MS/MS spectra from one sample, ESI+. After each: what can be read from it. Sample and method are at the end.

{"spectrum": "S1", "precursorMz": 561.3255, "peak_mz": [95.084,119.094,120.037,131.085,133.086,143.086,159.016,159.117,174.071,199.169,200.170,201.162,219.176,227.204,261.180,276.145,305.160,319.142,321.230,363.172,363.235,381.246,392.229,400.209,407.192,425.225,441.242,455.293,501.148,501.269,503.318,517.286,520.121,559.342,559.383,561.325], "int": [0.02,0.02,0.01,0.03,0.01,0.01,0.01,0.01,0.01,0.02,0.02,0.15,0.02,0.01,0.02,0.01,0.02,0.01,0.01,0.03,0.01,0.02,0.03,0.01,0.03,0.01,0.01,0.01,0.01,0.04,0.06,0.01,0.01,0.01,0.02,1.00], "ion": ["C7H11+","","","C10H11+","C6H13O3+","C11H11+","","C12H15+","","C12H23O2+","","C15H21+","","","C15H26NaO2+","","C14H25O7+","","","","C18H35O7+ (C8H15NaO4 lost)","C18H37O8+ (C8H13NaO3 lost)","","","C18H31O10+ (C8H19NaO lost)","","","","","C23H42NaO10+ (C3H8O lost)","","","","","","C26H50NaO11+ precursor"]}
ID: Tentatively CCCCCCCCCC(=O)OCCOCCOCCOCCOCCOCCOCCOCC(=O)O (C26H50O11, [M+Na]+). This scan alone may not settle the call. Elutes at 5.6 min.
Chance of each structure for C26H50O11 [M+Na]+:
- CCCCCCCCCC(=O)OCCOCCOCCOCCOCCOCCOCCOCC(=O)O: 0.69
- other: 0.31

{"spectrum": "S2", "precursorMz": 556.3698, "peak_mz": [147.065,199.169,200.173,539.334,556.368], "int": [0.04,1.00,0.07,0.04,0.25], "ion": ["","C12H23O2+ (*CCOC(=O)CCCCCCCCC)","","","C26H54NO11+ precursor"]}
ID: Likely CCCCCCCCCC(=O)OCCOCCOCCOCCOCCOCCOCCOCC(=O)O (C26H50O11, [M+NH4]+). Class: Carboxylic acids and derivatives. This scan alone may not settle the call. Elutes at 5.6 min.
Chance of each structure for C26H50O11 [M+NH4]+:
- CCCCCCCCCC(=O)OCCOCCOCCOCCOCCOCCOCCOCC(=O)O: 0.73
- other: 0.27

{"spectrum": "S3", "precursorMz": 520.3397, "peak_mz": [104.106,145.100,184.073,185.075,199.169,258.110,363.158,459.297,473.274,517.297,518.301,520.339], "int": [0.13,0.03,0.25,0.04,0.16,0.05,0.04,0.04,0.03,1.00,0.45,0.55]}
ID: Ion formula C26H51NO7P+; adduct and structure open. This scan alone may not settle the call. Some main peaks are unassigned, so the spectrum may be mixed. Elutes at 5.6 min.

{"spectrum": "S4", "precursorMz": 600.3941, "peak_mz": [133.087,199.169,200.172,235.118,583.373,584.369,600.391], "int": [0.04,1.00,0.12,0.04,0.08,0.06,0.48], "ion": ["","C12H23O2+","","","","","C28H58NO12+ precursor"]}
ID: Tentative composition C28H58NO12+. This scan alone may not settle the call. Elutes at 5.6 min.

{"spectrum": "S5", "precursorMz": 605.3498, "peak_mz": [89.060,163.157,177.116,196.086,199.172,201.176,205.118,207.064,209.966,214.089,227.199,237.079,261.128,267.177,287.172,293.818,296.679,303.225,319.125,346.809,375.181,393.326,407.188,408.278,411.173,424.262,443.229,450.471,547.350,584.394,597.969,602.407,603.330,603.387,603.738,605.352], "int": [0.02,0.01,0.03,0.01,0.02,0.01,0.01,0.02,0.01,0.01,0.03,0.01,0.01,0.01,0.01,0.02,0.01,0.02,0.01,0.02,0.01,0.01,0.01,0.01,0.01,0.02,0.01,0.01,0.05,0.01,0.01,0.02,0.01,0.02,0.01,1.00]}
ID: Ion formula C28H54NaO12+; adduct and structure open. This scan alone may not settle the call. Elutes at 5.7 min.

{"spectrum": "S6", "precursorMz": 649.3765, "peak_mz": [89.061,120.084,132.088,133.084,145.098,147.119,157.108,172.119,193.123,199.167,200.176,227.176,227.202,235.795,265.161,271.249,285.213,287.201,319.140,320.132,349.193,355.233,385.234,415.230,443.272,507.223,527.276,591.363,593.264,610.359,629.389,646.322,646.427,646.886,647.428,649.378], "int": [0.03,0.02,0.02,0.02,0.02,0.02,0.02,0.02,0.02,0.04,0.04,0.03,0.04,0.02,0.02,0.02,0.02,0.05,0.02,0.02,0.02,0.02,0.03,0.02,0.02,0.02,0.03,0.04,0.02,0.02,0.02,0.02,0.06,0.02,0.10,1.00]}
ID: Tentative composition C30H58NaO13+. This scan alone may not settle the call. Elutes at 5.7 min.

{"spectrum": "S7", "precursorMz": 644.4230, "peak_mz": [87.047,103.039,129.071,177.102,199.169,200.172,201.173,215.123,235.113,240.112,285.223,287.206,296.174,406.273,468.297,525.304,565.329,581.292,585.321,591.367,627.389,627.828,628.397,641.303,641.392,642.400,644.419], "int": [0.03,0.04,0.04,0.03,1.00,0.15,0.06,0.03,0.03,0.03,0.04,0.05,0.04,0.04,0.05,0.05,0.04,0.04,0.03,0.06,0.03,0.03,0.04,0.05,0.04,0.04,0.62], "ion": ["","C4H7O3+","","","C12H23O2+","","","","","","","","","","","","","","","","","","","","","","C30H62NO13+ precursor"]}
ID: Tentative composition C30H62NO13+. This scan alone may not settle the call. Elutes at 5.7 min.

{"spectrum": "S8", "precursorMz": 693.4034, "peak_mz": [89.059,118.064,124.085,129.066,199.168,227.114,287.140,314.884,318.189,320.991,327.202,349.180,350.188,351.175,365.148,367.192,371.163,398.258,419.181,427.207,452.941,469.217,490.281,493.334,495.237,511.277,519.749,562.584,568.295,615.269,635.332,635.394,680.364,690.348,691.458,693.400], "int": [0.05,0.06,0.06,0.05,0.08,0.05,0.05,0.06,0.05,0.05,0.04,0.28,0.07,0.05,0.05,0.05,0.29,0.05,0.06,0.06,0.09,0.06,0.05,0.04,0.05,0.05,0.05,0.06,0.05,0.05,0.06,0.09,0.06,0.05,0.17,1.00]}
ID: Tentative composition C32H62NaO14+. This ion alone may not settle the call. Elutes at 5.7 min.

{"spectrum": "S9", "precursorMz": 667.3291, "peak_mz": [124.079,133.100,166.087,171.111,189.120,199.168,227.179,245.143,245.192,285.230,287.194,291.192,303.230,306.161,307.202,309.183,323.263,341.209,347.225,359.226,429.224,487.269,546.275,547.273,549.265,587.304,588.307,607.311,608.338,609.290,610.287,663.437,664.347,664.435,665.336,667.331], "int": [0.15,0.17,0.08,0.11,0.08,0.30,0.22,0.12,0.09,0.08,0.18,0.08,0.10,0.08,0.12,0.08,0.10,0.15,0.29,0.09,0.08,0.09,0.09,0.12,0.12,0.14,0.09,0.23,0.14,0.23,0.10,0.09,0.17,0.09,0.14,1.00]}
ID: Tentative composition C32H52NaO13+. This scan alone may not settle the call. Elutes at 5.7 min.

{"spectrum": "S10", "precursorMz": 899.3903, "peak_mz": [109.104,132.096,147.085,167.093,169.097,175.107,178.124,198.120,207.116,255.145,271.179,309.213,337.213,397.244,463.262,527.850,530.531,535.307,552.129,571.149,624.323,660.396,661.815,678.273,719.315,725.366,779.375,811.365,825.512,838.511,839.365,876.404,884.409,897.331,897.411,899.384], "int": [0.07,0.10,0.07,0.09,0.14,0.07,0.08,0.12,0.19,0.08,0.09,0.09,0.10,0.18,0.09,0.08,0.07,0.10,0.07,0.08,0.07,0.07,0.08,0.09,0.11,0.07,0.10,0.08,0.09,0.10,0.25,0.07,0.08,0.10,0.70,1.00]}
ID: Tentative composition C41H64NaO20+. This scan alone may not settle the call. Elutes at 5.7 min.

{"spectrum": "S11", "precursorMz": 439.2281, "peak_mz": [87.044,91.051,95.087,107.086,121.094,122.106,123.117,133.095,135.119,159.110,175.152,177.165,178.173,193.160,194.037,219.053,259.166,260.169,306.179,317.168,317.213,318.205,319.189,325.097,342.162,371.158,379.172,379.212,380.214,419.180,423.333,423.371,426.167,433.171,437.253,439.230], "int": [0.01,0.01,0.02,0.03,0.03,0.01,0.01,0.01,0.03,0.01,0.02,0.06,0.02,0.01,0.01,0.01,0.03,0.01,0.01,0.02,0.04,0.01,0.06,0.01,0.01,0.02,0.01,0.28,0.03,0.02,0.02,0.01,0.01,0.01,0.12,1.00], "ion": ["C4H7O2+","","","C8H11+","","","","","","","","","","","","","C15H24NaO2+ (C6H12O6 lost)","","","","","","C19H27O4+ (C2H9NaO4 lost)","","","","C18H28NaO7+ (C3H8O lost)","C21H31O6+ (H5NaO2 lost)","","","","","","","","C21H36NaO8+ precursor"]}
ID: Ion formula C21H36NaO8+; adduct and structure open. This scan alone may not settle the call. Elutes at 5.7 min.

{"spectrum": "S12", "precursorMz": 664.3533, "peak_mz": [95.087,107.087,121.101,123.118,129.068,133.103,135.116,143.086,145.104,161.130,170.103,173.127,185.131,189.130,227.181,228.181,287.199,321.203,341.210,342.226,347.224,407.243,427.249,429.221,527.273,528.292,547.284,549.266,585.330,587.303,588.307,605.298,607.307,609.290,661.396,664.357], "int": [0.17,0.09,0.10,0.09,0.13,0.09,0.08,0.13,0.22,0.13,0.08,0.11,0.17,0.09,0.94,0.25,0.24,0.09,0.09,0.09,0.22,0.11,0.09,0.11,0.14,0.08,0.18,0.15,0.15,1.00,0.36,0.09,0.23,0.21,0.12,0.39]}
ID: Tentative composition C31H54NO14+. This ion alone may not settle the call. Elutes at 5.7 min.

{"spectrum": "S13", "precursorMz": 669.3088, "peak_mz": [83.050,95.086,119.086,133.100,142.083,144.077,145.102,157.103,172.122,185.130,205.148,227.180,228.184,265.162,287.203,309.185,334.205,341.212,369.202,429.222,450.734,487.268,489.249,490.261,547.288,549.262,550.272,589.311,607.309,609.286,610.291,665.084,666.376,667.324,667.409,669.309], "int": [0.02,0.02,0.01,0.02,0.01,0.02,0.02,0.02,0.01,0.01,0.01,0.10,0.05,0.02,0.03,0.02,0.01,0.02,0.02,0.04,0.01,0.01,0.03,0.02,0.03,0.06,0.07,0.03,0.04,0.11,0.06,0.01,0.01,0.14,0.02,1.00], "ion": ["","C7H11+","C9H11+","C10H13+","","","","","","","","C17H23+","","","","C21H25O2+","","C22H29O3+","C21H30NaO4+","C23H34NaO6+","","","","","","","C27H43NaO10+•","","C30H48NaO11+ (CH2O3 lost)","C29H46NaO12+ (C2H4O2 lost)","C29H47NaO12+•","","","","","C31H50NaO14+ precursor"]}
ID: Tentative composition C31H50NaO14+. Elutes at 5.8 min.

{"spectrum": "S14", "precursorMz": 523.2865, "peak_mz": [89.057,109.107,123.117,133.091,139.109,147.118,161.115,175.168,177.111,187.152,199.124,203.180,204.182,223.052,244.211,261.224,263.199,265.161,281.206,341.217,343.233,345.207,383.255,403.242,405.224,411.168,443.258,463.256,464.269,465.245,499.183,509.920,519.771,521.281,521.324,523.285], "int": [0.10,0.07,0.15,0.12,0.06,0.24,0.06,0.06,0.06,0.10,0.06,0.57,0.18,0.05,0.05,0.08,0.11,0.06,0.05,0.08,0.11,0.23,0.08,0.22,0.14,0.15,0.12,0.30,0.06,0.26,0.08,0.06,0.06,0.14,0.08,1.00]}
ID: Tentative composition C26H44NaO9+. This scan alone may not settle the call. Elutes at 5.8 min.

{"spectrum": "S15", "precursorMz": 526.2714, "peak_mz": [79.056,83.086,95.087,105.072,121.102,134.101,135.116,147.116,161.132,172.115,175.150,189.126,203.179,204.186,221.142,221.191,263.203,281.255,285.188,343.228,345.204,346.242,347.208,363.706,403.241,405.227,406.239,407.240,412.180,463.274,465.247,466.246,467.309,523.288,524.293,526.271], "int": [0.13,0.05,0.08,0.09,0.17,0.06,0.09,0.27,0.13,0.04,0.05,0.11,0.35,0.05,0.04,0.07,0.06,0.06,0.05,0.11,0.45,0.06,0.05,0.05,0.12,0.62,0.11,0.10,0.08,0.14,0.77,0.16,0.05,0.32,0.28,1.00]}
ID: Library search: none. No confident formula. By mass alone: 161.132 C12H17+, 135.116 C10H15+, 83.086 C6H11+. Elutes at 5.8 min.

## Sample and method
Sample origin: Homo sapiens
MS platform: maXis
Study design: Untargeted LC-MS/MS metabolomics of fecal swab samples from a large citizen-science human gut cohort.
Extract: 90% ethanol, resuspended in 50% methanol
Material: feces
Study: AmericanGut3K dataset
Tags: Fecal
